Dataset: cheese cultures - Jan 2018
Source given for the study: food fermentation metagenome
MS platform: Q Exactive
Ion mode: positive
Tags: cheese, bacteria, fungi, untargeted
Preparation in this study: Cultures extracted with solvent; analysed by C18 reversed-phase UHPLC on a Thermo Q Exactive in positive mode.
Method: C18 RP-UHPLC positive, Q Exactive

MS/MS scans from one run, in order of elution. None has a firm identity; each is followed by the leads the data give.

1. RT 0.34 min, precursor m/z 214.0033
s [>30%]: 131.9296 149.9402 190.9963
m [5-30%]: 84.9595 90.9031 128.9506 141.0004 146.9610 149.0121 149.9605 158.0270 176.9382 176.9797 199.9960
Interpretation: Likely inorganic or metal-containing ion. Estimated probability 0.80.

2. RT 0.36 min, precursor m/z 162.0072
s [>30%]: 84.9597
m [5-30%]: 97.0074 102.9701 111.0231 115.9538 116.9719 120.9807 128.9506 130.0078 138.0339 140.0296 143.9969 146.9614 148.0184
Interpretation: Likely inorganic or metal-containing ion. Estimated probability 0.80.

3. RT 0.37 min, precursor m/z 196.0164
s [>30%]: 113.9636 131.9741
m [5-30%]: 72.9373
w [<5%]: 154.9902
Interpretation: Likely inorganic or metal-containing ion. Estimated probability 0.80.

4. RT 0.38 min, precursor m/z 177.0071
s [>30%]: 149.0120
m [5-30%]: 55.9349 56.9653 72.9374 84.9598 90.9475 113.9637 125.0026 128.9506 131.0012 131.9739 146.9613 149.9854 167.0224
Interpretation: Reads as calcium adduct ion (CaC4H9O5+). Estimated probability 0.91.

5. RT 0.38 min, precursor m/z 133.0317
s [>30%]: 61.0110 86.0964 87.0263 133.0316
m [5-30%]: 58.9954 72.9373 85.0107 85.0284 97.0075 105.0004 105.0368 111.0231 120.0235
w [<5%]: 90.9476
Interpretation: Precursor loses CH2O2 to 87.0263, CH4S to 85.0284. No formula scored well. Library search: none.

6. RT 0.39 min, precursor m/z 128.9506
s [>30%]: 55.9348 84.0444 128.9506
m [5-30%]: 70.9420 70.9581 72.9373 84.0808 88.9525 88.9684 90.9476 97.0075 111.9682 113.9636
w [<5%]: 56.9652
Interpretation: Reads as iron adduct ion (FeC2H3NO2+). This scan alone may not settle the call. Estimated probability 0.95.

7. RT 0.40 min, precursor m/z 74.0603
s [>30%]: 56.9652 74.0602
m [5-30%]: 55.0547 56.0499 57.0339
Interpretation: Likely formula C3H7NO ([M+H]+, ion C3H8NO+).

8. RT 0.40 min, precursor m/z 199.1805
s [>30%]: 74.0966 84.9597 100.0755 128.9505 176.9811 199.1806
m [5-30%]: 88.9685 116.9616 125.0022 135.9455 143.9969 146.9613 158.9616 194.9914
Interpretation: Likely formula C11H22N2O ([M+H]+, ion C11H23N2O+). Much of the strong signal is not assigned to this ion.
